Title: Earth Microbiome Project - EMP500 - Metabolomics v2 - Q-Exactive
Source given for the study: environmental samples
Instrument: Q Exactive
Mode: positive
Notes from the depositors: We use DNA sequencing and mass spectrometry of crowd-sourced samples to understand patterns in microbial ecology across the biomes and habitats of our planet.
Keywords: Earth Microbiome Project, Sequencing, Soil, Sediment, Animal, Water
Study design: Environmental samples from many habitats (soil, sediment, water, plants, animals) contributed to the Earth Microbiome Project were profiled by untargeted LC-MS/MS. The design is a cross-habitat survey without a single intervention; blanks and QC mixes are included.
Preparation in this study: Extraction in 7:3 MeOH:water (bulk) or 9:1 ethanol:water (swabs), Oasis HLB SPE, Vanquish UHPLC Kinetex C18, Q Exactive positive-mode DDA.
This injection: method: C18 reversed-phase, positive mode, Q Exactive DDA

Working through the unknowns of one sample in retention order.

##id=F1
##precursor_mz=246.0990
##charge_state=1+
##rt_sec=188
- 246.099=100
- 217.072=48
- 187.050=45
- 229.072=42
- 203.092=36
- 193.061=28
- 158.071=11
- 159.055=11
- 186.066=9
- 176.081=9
Tentatively N=C1NC(=O)C(=C2CCNC(=O)c3[nH]ccc32)N1 (C11H11N5O2, [M+H]+).
Peak assignments: 158.071 = C9H8N3+ (C2H4N2O2 lost) | 159.055 = C9H7N2O+ (C2H5N3O lost) | 176.081 = C9H10N3O+ (C2H2N2O lost) | 186.066 = C10H8N3O+ (CH4N2O lost) | 187.050 = C10H7N2O2+ (CH5N3 lost) | 203.092 = C10H11N4O+ (HNCO lost) | 217.072 = C10H9N4O2+ (CH3N lost) | 229.072 = C11H9N4O2+ (NH3 lost) | 246.099 = C11H12N5O2+ (precursor)
Candidates for C11H11N5O2 [M+H]+, with the chance of each: N=C1NC(=O)C(=C2CCNC(=O)c3[nH]ccc32)N1 0.59 | NC1=NC(=C2CNC(=O)c3[nH]ccc3C2)C(=O)N1 0.06 | something else 0.35

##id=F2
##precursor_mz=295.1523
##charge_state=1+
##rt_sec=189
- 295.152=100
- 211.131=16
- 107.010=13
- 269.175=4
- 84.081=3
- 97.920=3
Ion formula probably C12H19N6O3+. May be an in-source fragment.

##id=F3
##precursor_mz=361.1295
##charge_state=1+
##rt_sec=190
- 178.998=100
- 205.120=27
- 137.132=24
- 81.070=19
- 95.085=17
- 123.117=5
Fragments with one fitting formula: 137.132 C10H17+, 95.085 C7H11+, 81.070 C6H9+.

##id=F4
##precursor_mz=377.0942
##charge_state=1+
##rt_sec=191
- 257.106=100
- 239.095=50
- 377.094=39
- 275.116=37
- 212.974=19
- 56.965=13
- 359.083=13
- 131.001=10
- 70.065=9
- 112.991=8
Precursor loses H2O to 359.083. Fragments with one fitting formula: 70.065 C4H8N+. Candidate ion formulas, none certain: C13H21N4O5S2+ 0.08.

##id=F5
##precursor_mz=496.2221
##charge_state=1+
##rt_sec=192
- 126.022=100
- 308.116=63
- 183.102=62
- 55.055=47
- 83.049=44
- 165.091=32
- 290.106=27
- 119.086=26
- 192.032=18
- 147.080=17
Fragments with one fitting formula: 119.086 C9H11+, 83.049 C5H7O+, 55.055 C4H7+. Candidate ion formulas, none certain: C21H38NO10S+ 0.31.

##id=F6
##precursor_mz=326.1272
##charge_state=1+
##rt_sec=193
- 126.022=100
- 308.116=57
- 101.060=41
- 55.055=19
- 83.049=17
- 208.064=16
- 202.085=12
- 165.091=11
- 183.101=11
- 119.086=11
C12H24NO7S+; most likely C12H23NO7S as [M+H]+. No structure assigned.
Peak assignments: 55.055 = C4H7+ | 83.049 = C5H7O+ | 101.060 = C5H9O2+ | 119.086 = C9H11+ | 126.022 = C2H8NO3S+ | 165.091 = C10H13O2+ | 183.101 = C10H15O3+ | 208.064 = C7H14NO4S+ | 308.116 = C12H22NO6S+ (H2O lost)

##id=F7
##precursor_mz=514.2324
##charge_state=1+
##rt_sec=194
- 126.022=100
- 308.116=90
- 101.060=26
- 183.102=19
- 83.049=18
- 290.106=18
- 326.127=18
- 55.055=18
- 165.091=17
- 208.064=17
Fragments with one fitting formula: 101.060 C5H9O2+, 83.049 C5H7O+, 55.055 C4H7+.

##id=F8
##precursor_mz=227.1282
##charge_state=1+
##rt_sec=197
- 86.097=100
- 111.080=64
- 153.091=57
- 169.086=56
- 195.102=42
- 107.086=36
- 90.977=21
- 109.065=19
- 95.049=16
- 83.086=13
Precursor loses CH4O to 195.102. Fragments with one fitting formula: 169.086 C9H13O3+, 153.091 C9H13O2+, 111.080 C7H11O+, 109.065 C7H9O+, 107.086 C8H11+, 95.049 C6H7O+, 86.097 C5H12N+, 83.086 C6H11+.
